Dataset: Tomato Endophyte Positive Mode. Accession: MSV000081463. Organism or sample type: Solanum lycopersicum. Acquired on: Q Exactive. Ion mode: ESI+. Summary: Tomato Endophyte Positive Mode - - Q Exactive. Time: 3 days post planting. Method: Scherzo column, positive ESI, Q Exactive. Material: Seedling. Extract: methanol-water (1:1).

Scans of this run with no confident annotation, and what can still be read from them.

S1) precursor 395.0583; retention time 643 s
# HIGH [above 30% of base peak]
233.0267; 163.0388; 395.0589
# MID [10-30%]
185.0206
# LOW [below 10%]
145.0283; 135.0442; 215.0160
[M+Na]+ of C15H16O11; best candidate, uncertain: 2-O-caffeoylglucaric acid, O=C(C=Cc1ccc(O)c(O)c1)OC(C(=O)O)C(O)C(O)C(O)C(=O)O. Class: Organooxygen compounds.
Fragment ions: 135.0442 C8H7O2+; 145.0283 C9H5O2+; 163.0388 C9H7O3+; 185.0206 C9H6NaO3+; 215.0160 C6H8NaO7+; 233.0267 C6H10NaO8+; 395.0589 C15H16NaO11+ (precursor)
Structure candidates for C15H16O11 [M+Na]+, most likely first: 2-O-caffeoylglucaric acid, O=C(C=Cc1ccc(O)c(O)c1)OC(C(=O)O)C(O)C(O)C(O)C(=O)O (60%); O=C(C=Cc1ccc(O)c(O)c1)OC(=O)C(O)C(O)C(O)C(O)C(=O)O (4%); not listed (36%)

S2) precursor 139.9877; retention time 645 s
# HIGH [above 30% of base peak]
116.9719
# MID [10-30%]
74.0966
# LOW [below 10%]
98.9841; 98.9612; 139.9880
Likely inorganic or metal-containing ion.

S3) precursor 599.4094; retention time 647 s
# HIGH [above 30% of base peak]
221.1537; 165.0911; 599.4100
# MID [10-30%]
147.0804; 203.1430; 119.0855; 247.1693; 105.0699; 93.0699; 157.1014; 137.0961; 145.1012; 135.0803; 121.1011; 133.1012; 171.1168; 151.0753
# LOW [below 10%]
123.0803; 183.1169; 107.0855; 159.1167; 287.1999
Tentative composition C40H55O4+.
Fragment ions: 93.0699 C7H9+; 105.0699 C8H9+; 107.0855 C8H11+; 119.0855 C9H11+; 121.1011 C9H13+; 123.0803 C8H11O+; 133.1012 C10H13+; 135.0803 C9H11O+; 137.0961 C9H13O+; 145.1012 C11H13+; 147.0804 C10H11O+; 151.0753 C9H11O2+; 157.1014 C12H13+; 159.1167 C12H15+; 165.0911 C10H13O2+; 171.1168 C13H15+; 183.1169 C14H15+; 203.1430 C14H19O+; 221.1537 C14H21O2+; 247.1693 C16H23O2+; 287.1999 C19H27O2+; 599.4100 C40H55O4+ (precursor)

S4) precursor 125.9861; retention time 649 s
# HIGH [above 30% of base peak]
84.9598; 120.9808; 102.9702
Reads as calcium adduct ion (CaC3H4NO2+).

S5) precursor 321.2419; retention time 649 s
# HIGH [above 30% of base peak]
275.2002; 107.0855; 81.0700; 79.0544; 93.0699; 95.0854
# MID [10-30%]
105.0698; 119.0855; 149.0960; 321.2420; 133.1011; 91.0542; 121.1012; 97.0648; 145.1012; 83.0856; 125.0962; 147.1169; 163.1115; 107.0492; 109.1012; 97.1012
Tentatively the lipid FA 18:4;O ethyl ester (C20H32O3, [M+H]+).
Fragment ions: 79.0544 C6H7+; 81.0700 C6H9+; 83.0856 C6H11+; 91.0542 C7H7+; 93.0699 C7H9+; 95.0854 C7H11+; 97.0648 C6H9O+; 97.1012 C7H13+; 105.0698 C8H9+; 107.0492 C7H7O+; 107.0855 C8H11+; 109.1012 C8H13+; 119.0855 C9H11+; 121.1012 C9H13+; 125.0962 C8H13O+; 133.1011 C10H13+; 145.1012 C11H13+; 147.1169 C11H15+; 149.0960 C10H13O+; 163.1115 C11H15O+; 275.2002 C18H27O2+; 321.2420 C20H33O3+ (precursor)

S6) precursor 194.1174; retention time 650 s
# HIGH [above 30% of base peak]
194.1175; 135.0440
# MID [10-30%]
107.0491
[M]+ of C11H16NO2; a weak lead is (4-carboxyphenyl)methyl-trimethylazanium, C[N+](C)(C)Cc1ccc(C(=O)O)cc1 or something close to it.
Fragment ions: 107.0491 C7H7O+; 135.0440 C8H7O2+; 194.1175 C11H16NO2+ (precursor)
Structure candidates for C11H16NO2 [M]+, most likely first: (4-carboxyphenyl)methyl-trimethylazanium, C[N+](C)(C)Cc1ccc(C(=O)O)cc1 (45%); (3-carboxyphenyl)methyl-trimethylazanium, C[N+](C)(C)Cc1cccc(C(=O)O)c1 (6%); not listed (49%)

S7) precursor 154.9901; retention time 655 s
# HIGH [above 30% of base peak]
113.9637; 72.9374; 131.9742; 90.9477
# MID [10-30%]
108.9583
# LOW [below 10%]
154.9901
Likely inorganic or metal-containing ion.

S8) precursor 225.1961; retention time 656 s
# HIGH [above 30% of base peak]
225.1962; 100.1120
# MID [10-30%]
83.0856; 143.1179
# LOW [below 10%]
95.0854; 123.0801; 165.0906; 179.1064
[M+H]+ of C13H24N2O; best candidate, uncertain: Dicyclohexylurea, O=C(NC1CCCCC1)NC1CCCCC1.
Fragment ions: 83.0856 C6H11+; 95.0854 C7H11+; 100.1120 C6H14N+; 123.0801 C8H11O+; 143.1179 C7H15N2O+; 225.1962 C13H25N2O+ (precursor)
Structure candidates for C13H24N2O [M+H]+, most likely first: Dicyclohexylurea, O=C(NC1CCCCC1)NC1CCCCC1 (69%); not listed (31%)

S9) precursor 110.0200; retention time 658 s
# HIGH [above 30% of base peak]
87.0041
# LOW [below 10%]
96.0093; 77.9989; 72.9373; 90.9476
Reads as magnesium adduct ion (MgC2H4N3O+).

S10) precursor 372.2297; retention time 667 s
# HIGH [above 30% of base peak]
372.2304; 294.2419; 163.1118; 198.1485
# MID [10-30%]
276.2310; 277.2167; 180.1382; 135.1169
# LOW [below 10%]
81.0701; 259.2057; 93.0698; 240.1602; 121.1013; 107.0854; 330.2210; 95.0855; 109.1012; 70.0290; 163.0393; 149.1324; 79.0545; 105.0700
Ranked ion formulas (unconfirmed): C19H35NO4P+ (96% of fragment height). Small ions: 163.1118 C11H15O+, 149.1324 C11H17+, 135.1169 C10H15+, 121.1013 C9H13+, 109.1012 C8H13+, 107.0854 C8H11+, 105.0700 C8H9+, 95.0855 C7H11+, 93.0698 C7H9+, 81.0701 C6H9+, 79.0545 C6H7+, 70.0290 C3H4NO+.

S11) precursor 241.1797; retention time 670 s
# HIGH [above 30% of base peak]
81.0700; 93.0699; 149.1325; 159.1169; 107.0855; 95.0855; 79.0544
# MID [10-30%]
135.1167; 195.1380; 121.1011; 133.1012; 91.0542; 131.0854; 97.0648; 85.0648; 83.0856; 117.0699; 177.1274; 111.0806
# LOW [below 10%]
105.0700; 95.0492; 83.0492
Tentatively the lipid FA 12:2;O ethyl ester (C14H24O3, [M+H]+).
Fragment ions: 79.0544 C6H7+; 81.0700 C6H9+; 83.0492 C5H7O+; 83.0856 C6H11+; 85.0648 C5H9O+; 91.0542 C7H7+; 93.0699 C7H9+; 95.0492 C6H7O+; 95.0855 C7H11+; 97.0648 C6H9O+; 105.0700 C8H9+; 107.0855 C8H11+; 111.0806 C7H11O+; 117.0699 C9H9+; 121.1011 C9H13+; 131.0854 C10H11+; 135.1167 C10H15+; 149.1325 C11H17+; 159.1169 C12H15+; 177.1274 C12H17O+; 195.1380 C12H19O2+

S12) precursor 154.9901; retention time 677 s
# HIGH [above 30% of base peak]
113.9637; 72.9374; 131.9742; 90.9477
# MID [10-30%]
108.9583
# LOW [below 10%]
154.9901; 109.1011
Likely inorganic or metal-containing ion.

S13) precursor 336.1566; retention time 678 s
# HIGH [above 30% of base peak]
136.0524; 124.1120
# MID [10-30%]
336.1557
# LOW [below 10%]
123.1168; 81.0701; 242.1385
Tentative composition C15H27ClNO5+.
Fragment ions: 81.0701 C6H9+; 123.1168 C9H15+; 124.1120 C8H14N+; 136.0524 C5H11ClNO+; 242.1385 C12H20NO4+; 336.1557 C15H27ClNO5+ (precursor)
Structure candidates for C15H26ClNO5 [M+H]+, most likely first: CC1(C)CC(OC(=O)CCC(=O)O)CC(C)(C)N1OCCCl (in silico) (15%); not listed (85%)

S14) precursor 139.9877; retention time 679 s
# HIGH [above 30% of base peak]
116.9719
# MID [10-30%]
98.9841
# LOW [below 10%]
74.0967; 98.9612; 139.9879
Likely inorganic or metal-containing ion.

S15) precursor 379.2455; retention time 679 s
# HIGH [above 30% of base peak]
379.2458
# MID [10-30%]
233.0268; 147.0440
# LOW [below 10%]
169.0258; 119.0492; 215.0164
Ion formula C20H36NaO5+; adduct and structure open. This ion alone may not settle the call.
